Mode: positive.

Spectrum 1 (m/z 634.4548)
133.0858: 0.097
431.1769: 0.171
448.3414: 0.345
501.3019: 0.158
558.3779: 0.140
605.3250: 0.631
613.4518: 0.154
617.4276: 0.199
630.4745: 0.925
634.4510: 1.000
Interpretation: Best ion formula, uncertain: C33H64NO10+. A better scan would help confirm this. Some main peaks are unassigned, so the spectrum may be mixed. Retention 1.3 min.

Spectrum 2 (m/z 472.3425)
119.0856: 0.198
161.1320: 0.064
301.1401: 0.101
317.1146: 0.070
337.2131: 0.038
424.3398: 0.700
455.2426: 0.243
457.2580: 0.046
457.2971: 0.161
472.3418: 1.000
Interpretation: Precursor loses CH4S to 424.3398. Low-mass fragments fit 161.1320 C12H17+, 119.0856 C9H11+. Retention 1.2 min.

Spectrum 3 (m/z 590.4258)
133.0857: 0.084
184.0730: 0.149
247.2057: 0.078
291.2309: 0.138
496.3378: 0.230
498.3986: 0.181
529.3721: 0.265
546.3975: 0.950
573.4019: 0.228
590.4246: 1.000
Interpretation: Best ion formula, uncertain: C31H60NO9+. Estimated probability 0.78. Retention 1.4 min.
Peaks:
184.0730 C9H12O4+•
247.2057 C17H27O+
291.2309 C19H31O2+
496.3378 C28H48O7+•
529.3721 C29H53O8+ loss of C2H7NO
546.3975 C29H56NO8+ loss of C2H4O
573.4019 C31H57O9+ loss of NH3
590.4246 precursor

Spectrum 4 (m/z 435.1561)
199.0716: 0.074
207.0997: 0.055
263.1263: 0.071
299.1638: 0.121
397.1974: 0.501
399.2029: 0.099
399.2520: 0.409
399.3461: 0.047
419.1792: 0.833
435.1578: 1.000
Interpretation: Best ion formula, uncertain: C24H28KO5+. Another ion of the same compound would help confirm this. Some main peaks are unassigned, so the spectrum may be mixed. Retention 1.2 min.

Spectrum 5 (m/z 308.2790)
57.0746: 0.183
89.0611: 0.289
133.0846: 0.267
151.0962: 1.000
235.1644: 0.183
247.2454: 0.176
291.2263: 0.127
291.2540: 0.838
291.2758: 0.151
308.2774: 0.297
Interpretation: Best ion formula, uncertain: C16H38NO4+. This spectrum alone may not be enough to confirm it. Estimated probability 0.54. Retention 1.2 min.
Chance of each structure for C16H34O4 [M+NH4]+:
2-[2-(2-decoxyethoxy)ethoxy]ethanol, CCCCCCCCCCOCCOCCOCCO: 0.18
2-[2-(2-decan-2-yloxyethoxy)ethoxy]ethanol, CCCCCCCCC(C)OCCOCCOCCO: 0.08
something else: 0.74
Peaks:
151.0962 C6H15O4+
291.2540 C16H35O4+ loss of NH3
308.2774 precursor

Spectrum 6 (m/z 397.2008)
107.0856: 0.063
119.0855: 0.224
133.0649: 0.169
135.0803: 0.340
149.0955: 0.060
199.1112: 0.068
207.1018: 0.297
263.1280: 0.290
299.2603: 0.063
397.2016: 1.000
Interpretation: Best ion formula, uncertain: C24H29O5+. Estimated probability 0.58. Retention 1.2 min.
Chance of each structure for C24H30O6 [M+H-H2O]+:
Dimethyldibenzylidene sorbitol, Cc1ccc(C2OC3COC(c4ccc(C)c(C)c4)OC3C(C(O)CO)O2)cc1C: 0.10
Cc1cc(C)cc(C2OC3COC(c4cc(C)cc(C)c4)OC3C(C(O)CO)O2)c1: 0.03
something else: 0.87
Peaks:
107.0856 C8H11+
119.0855 C9H11+
133.0649 C9H9O+
135.0803 C9H11O+
149.0955 C10H13O+
199.1112 C14H15O+
207.1018 C12H15O3+
263.1280 C15H19O4+
397.2016 precursor

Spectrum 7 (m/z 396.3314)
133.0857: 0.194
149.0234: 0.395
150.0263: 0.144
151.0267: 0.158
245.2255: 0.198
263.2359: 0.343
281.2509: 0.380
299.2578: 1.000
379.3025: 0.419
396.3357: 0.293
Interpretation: Best ion formula, uncertain: C20H46NO6+. This spectrum alone may not be enough to confirm it. Retention 1.2 min.

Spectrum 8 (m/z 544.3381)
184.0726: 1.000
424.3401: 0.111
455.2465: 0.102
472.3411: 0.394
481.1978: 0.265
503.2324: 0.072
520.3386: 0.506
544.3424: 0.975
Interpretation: C28H51NO7P+; most likely C28H50NO7P as [M+H]+. No structure assigned. Estimated probability 0.72. Retention 1.2 min.
Peaks:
184.0726 C5H15NO4P+
424.3401 C25H46NO4+
455.2465 C23H38NO6P+•
544.3424 precursor

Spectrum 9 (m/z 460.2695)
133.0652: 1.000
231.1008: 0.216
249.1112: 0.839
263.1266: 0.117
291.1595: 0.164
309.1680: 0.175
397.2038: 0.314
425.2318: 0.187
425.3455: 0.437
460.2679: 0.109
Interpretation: C26H38NO6+; most likely C26H34O6 as [M+NH4]+. No structure assigned. Estimated probability 0.78. Retention 1.2 min.
Peaks:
133.0652 C9H9O+
231.1008 C14H15O3+
249.1112 C14H17O4+
263.1266 C15H19O4+
291.1595 C17H23O4+
397.2038 C24H29O5+ loss of C2H9NO
425.2318 C26H33O5+ loss of H2O + NH3
460.2679 precursor

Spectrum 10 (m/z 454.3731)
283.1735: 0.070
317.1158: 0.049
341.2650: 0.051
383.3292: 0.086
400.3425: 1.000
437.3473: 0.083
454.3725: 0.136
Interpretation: Best ion formula, uncertain: C23H52NO7+. Estimated probability 0.78. Retention 1.4 min.
Peaks:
400.3425 C23H46NO4+ loss of 3 H2O
437.3473 C23H49O7+ loss of NH3
454.3725 precursor

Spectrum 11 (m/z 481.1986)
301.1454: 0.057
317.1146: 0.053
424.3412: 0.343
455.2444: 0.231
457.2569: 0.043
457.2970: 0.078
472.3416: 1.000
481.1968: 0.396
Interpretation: Best ion formula, uncertain: C26H34KO6+. Another ion of the same compound would help confirm this. Some main peaks are unassigned, so the spectrum may be mixed. Retention 1.2 min.

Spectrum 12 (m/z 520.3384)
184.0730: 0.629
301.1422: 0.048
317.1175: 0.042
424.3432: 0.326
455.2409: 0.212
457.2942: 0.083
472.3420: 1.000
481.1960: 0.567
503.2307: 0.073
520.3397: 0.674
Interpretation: C26H51NO7P+; most likely C26H50NO7P as [M+H]+. No structure assigned. Retention 1.2 min.

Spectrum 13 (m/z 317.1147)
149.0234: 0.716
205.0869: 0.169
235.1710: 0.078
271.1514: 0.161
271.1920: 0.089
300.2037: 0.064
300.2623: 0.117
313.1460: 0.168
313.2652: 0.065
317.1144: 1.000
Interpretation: [M+K]+ of C16H22O4; probably Dibutyl phthalate, CCCCOC(=O)c1ccccc1C(=O)OCCCC or a near isomer. A better scan would help confirm this. Estimated probability 0.80. Retention 1.4 min.
Chance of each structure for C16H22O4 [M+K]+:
Dibutyl phthalate, CCCCOC(=O)c1ccccc1C(=O)OCCCC: 0.80
Diisobutyl phthalate, CC(C)COC(=O)c1ccccc1C(=O)OCC(C)C: 0.05
something else: 0.15
Peaks:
149.0234 C8H5O3+
205.0869 C12H13O3+
317.1144 precursor

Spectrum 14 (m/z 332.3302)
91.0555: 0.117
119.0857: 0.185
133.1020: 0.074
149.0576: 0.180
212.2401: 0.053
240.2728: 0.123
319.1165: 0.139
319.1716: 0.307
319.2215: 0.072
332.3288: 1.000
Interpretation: Low-mass fragments fit 133.1020 C10H13+, 119.0857 C9H11+. Retention 1.3 min.

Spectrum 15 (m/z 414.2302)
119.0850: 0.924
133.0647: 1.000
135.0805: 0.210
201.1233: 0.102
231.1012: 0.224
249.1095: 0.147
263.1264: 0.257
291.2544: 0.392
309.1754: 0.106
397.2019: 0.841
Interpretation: C24H32NO5+; most likely C24H28O5 as [M+NH4]+. No structure assigned. Estimated probability 0.80. Retention 1.2 min.
Peaks:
119.0850 C9H11+
133.0647 C9H9O+
135.0805 C9H11O+
231.1012 C14H15O3+
397.2019 C24H29O5+ loss of NH3

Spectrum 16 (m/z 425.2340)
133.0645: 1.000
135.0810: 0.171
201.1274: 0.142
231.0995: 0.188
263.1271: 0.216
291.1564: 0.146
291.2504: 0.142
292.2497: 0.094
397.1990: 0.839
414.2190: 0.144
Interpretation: Low-mass fragments fit 135.0810 C9H11O+. Retention 1.2 min.

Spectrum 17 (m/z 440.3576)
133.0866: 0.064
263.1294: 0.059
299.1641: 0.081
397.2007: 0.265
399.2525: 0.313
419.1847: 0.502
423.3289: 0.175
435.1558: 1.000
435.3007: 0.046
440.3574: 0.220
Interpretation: Best ion formula, uncertain: C22H50NO7+. A better scan would help confirm this. Some main peaks are unassigned, so the spectrum may be mixed. Retention 1.2 min.

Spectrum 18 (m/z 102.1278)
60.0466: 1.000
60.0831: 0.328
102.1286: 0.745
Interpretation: Best ion formula, uncertain: C6H16N+. Some main peaks are unassigned, so the spectrum may be mixed. Retention 1.2 min.

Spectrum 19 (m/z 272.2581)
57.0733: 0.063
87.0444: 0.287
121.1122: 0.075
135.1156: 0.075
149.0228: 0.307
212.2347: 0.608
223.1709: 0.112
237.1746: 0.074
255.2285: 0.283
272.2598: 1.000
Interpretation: The ion is C16H34NO2+. A better scan would help confirm this. Retention 1.2 min.

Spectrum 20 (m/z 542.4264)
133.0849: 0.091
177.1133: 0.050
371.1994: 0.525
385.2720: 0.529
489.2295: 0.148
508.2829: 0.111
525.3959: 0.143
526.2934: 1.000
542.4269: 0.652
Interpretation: Best ion formula, uncertain: C27H60NO9+. This spectrum alone may not be enough to confirm it. Some main peaks are unassigned, so the spectrum may be mixed. Retention 1.3 min.

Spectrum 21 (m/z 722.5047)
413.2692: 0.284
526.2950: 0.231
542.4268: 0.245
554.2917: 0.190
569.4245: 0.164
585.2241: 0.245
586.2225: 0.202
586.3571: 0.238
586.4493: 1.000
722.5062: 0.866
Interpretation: Best ion formula, uncertain: C37H72NO12+. A better scan would help confirm this. Retention 1.4 min.

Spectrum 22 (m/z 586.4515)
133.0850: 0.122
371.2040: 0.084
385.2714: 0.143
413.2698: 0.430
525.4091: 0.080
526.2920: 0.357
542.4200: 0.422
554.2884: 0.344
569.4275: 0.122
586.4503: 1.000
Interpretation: Best ion formula, uncertain: C29H64NO10+. A better scan would help confirm this. Retention 1.3 min.

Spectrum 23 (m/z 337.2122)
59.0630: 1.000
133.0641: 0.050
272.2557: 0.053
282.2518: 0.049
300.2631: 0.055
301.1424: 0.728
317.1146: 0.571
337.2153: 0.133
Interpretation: Reads as metal adduct ion. Estimated probability 0.54. Retention 1.2 min.

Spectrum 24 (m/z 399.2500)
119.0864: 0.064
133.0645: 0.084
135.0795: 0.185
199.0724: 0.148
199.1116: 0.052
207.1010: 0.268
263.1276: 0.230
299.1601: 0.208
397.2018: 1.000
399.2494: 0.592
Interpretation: Best ion formula, uncertain: C18H40O7P+. A better scan would help confirm this. Retention 1.2 min.

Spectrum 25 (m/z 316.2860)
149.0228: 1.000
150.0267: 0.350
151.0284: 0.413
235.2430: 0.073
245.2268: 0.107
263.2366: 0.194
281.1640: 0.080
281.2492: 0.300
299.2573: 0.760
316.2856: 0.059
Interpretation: C18H38NO3+; most likely C18H34O3 as [M+NH4]+. No structure assigned. Retention 1.2 min.

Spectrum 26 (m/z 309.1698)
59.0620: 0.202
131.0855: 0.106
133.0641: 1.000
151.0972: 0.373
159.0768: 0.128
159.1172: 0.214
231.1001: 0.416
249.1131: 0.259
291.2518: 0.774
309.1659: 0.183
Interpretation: Low-mass fragments fit 159.1172 C12H15+, 131.0855 C10H11+. Retention 1.2 min.

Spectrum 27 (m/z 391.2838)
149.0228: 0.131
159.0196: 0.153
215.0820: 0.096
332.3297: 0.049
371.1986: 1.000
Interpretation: Best ion formula, uncertain: C24H39O4+. A better scan would help confirm this. Some main peaks are unassigned, so the spectrum may be mixed. Retention 1.3 min.

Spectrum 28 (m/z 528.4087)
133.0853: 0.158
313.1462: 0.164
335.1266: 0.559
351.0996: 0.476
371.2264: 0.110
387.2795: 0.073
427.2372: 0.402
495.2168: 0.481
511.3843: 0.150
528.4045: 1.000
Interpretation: Precursor loses NH3 to 511.3843. Retention 1.1 min.

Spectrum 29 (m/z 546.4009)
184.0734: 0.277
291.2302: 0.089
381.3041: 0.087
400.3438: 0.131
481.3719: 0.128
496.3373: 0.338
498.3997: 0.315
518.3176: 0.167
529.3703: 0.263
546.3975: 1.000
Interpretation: Precursor loses CH4S to 498.3997, C6H10O4 to 400.3438. Retention 1.4 min.

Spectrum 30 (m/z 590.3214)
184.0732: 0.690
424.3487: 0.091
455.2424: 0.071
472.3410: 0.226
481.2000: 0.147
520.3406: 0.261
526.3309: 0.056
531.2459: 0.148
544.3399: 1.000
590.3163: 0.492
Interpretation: Best ion formula, uncertain: C30H50NNaO7P+. Retention 1.2 min.

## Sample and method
Organism or sample type: Mus musculus
Sample: time: 1 year old; genotype: wild type; material: retinal tissue
Dataset: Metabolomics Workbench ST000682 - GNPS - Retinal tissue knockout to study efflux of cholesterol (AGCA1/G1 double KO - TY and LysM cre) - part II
